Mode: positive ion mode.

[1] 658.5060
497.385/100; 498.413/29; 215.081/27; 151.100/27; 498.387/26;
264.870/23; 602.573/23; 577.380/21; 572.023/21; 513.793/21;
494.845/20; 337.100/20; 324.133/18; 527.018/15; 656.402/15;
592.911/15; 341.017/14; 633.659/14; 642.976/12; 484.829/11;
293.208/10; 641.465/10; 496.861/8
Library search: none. Ranked ion formulas (unconfirmed): C40H68NO6+, score 0.19. Observed at 9.5 min.

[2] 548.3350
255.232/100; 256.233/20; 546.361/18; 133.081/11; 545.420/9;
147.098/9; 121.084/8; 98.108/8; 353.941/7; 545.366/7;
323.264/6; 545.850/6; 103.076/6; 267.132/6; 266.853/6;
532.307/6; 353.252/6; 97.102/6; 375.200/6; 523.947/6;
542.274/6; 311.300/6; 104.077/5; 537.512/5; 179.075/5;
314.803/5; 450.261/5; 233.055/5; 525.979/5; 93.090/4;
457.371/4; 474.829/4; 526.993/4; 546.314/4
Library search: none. Formula: undetermined. Fragments with one fitting formula: 121.084 C5H13O3+, 97.102 C7H13+. Observed at 7.1 min.

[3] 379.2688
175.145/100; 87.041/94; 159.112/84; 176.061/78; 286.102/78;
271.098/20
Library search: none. Ranked ion formulas (unconfirmed): C20H35N4O3+, score 0.12. Observed at 7.4 min.

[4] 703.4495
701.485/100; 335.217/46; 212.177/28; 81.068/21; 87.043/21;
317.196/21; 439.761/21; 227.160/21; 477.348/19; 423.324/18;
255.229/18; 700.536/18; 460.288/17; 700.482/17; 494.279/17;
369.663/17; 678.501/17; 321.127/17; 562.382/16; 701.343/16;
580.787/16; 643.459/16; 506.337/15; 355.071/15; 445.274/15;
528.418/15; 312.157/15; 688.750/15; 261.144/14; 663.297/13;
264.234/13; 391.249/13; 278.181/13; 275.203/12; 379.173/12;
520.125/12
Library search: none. Formula: undetermined. Fragments with one fitting formula: 87.043 C4H7O2+. Observed at 7.6 min.

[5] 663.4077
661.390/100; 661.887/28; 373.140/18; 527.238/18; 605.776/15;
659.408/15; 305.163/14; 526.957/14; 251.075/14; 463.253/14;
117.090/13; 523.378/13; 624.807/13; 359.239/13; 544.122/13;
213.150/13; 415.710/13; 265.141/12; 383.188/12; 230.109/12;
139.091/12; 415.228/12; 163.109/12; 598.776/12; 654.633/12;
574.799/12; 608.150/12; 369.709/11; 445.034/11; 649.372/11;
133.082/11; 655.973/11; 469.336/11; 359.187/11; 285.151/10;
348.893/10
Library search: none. Ranked ion formulas (unconfirmed): C37H59O10+, score 0.14. Observed at 6.3 min.

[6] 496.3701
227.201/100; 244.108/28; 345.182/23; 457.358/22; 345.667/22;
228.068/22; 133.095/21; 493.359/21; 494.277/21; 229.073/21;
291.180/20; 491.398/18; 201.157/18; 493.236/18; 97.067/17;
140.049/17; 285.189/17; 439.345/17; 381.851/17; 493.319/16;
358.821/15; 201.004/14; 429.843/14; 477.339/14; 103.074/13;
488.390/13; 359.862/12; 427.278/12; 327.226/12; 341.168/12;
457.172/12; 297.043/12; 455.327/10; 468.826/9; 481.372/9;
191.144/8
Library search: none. Formula: undetermined. Fragments with one fitting formula: 133.095 C5H13N2O2+, 97.067 C6H9O+. Observed at 6.9 min.

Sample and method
Organism or sample type: Homo sapiens
Acquired on: maXis
Run details: extract: ethanol-water 1:1; material: facial skin swab; clinical group: healthy; method: C18 reverse phase, ESI positive, maXis
Project: Shiseido skin samples
Tags: skin, beauty products
Repository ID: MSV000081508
